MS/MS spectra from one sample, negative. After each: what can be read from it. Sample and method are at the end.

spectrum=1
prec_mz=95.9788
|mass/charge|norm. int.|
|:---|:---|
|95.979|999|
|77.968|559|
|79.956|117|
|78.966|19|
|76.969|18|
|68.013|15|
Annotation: Reads as inorganic or metal-containing ion. (p = 0.80). RT 357 s. CE 35.

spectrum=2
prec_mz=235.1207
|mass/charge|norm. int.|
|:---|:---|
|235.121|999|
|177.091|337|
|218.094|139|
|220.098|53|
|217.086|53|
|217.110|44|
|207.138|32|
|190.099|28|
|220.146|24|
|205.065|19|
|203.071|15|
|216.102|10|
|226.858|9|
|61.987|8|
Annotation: Candidate ion formulas, none certain: C10H20ClN2O2- (score 0.37, explains 44%). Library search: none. RT 355 s. CE 35.

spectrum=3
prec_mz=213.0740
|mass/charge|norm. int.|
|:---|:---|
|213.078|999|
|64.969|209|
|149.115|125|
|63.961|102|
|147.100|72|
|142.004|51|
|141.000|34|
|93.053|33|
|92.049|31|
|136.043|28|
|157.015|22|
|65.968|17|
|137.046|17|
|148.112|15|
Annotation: Small ions: 92.049 C6H6N-. No confident formula. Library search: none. The spectrum may be mixed. RT 347 s. CE 35.

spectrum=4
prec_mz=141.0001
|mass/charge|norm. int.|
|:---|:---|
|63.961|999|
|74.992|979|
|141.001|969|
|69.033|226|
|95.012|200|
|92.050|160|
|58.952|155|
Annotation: Small ions: 95.012 C5H3O2-. No confident formula. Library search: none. RT 342 s. CE 35.

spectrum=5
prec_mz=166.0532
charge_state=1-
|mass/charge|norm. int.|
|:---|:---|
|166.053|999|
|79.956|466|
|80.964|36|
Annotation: Reads as inorganic or metal-containing ion. A better scan would help confirm this. (p = 0.78). RT 344 s. CE 35.

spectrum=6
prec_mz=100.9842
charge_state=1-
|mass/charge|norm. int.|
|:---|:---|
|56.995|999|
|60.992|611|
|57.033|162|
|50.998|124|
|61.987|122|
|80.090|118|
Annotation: Neutral losses: CO2 to 56.995. No confident formula. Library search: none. RT 345 s. CE 35.

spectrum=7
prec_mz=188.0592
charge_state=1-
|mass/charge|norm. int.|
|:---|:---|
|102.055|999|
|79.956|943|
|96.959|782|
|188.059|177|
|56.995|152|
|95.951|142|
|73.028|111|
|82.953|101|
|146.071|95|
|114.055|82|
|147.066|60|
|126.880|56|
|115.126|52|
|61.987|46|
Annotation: Small ions: 114.055 C5H8NO2-. No confident formula. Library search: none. RT 354 s. CE 35.

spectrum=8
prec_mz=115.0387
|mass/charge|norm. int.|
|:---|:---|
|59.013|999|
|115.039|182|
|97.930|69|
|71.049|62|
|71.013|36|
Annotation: C5H7O3-; most likely C5H8O3 as [M-H]-. No structure assigned. (p = 0.90). RT 347 s. CE 35.
Fragment ions: 59.013 = C2H3O2-; 71.049 = C4H7O-; 115.039 = C5H7O3- (precursor)
Chance of each structure for C5H8O3 [M-H]-: 5-oxopentanoate, O=CCCCC(=O)O 25%; other 75%

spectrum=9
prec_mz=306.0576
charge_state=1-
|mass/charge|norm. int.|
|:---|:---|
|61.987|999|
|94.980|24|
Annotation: Candidate ion formulas, none certain: C9H12N3O9- (score 0.44, explains 44%). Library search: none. RT 356 s. CE 35.

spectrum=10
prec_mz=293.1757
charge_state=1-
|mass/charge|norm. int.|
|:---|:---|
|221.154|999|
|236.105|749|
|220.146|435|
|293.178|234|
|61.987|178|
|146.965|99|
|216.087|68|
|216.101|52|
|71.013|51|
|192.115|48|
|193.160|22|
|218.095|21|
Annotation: Ion formula C17H25O4-; adduct and structure open. A better scan would help confirm this. RT 349 s. CE 35.

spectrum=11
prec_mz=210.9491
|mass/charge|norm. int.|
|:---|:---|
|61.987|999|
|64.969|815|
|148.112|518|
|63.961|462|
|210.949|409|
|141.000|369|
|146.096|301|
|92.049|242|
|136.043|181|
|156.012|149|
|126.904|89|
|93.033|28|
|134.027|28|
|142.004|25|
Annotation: No confident formula. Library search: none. RT 340 s. CE 35.

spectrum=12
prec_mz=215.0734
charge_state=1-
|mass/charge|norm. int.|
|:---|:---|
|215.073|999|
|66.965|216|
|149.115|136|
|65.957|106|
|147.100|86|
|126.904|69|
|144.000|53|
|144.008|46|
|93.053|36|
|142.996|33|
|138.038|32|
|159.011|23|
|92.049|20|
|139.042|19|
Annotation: No confident formula. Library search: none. RT 347 s. CE 35.

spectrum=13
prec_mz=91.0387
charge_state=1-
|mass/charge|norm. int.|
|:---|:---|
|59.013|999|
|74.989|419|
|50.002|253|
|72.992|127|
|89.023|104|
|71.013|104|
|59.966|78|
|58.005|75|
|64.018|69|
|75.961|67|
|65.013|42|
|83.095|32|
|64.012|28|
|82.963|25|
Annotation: Neutral losses: CH4O to 59.013. Small ions: 89.023 C3H5O3-, 59.013 C2H3O2-. No confident formula. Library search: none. RT 351 s. CE 35.

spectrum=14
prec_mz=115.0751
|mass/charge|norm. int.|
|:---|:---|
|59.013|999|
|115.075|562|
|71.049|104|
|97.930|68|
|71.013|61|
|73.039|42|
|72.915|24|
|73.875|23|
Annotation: C6H11O2-; most likely C6H12O2 as [M-H]-. No structure assigned. (p = 0.90) The spectrum may be mixed. RT 355 s. CE 35.
Fragment ions: 59.013 = C2H3O2-; 71.013 = C3H3O2-; 71.049 = C4H7O-; 115.075 = C6H11O2- (precursor)
Chance of each structure for C6H12O2 [M-H]-: Cyclohexane-1,2-diol, OC1CCCCC1O 14%; Butyl acetate, CCCCOC(C)=O 4%; 4-methylpent-2-ene-1,2-diol, CC(C)C=C(O)CO 4%; other 78%

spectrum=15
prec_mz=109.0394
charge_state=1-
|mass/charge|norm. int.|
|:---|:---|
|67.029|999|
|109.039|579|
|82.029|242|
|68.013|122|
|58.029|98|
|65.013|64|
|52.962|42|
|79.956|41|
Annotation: Neutral losses: HCN to 82.029, C2H2O to 67.029. Small ions: 82.029 C4H4NO-, 68.013 C3H2NO-, 67.029 C3H3N2-. No confident formula. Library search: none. RT 347 s. CE 35.

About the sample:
Instrument: Q Exactive
Study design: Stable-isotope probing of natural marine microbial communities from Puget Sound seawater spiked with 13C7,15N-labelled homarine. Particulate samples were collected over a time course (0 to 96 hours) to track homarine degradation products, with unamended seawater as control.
Sample: material: marine particulate matter on filter; latitude and longitude as deposited: 48.15 N, 123.01 W; dose: 90 nM; time: 96 hours; treatment: 13C7,15N-labelled homarine; setting: Puget Sound seawater, 8 m depth, summer; method: HILIC negative mode DDA
Data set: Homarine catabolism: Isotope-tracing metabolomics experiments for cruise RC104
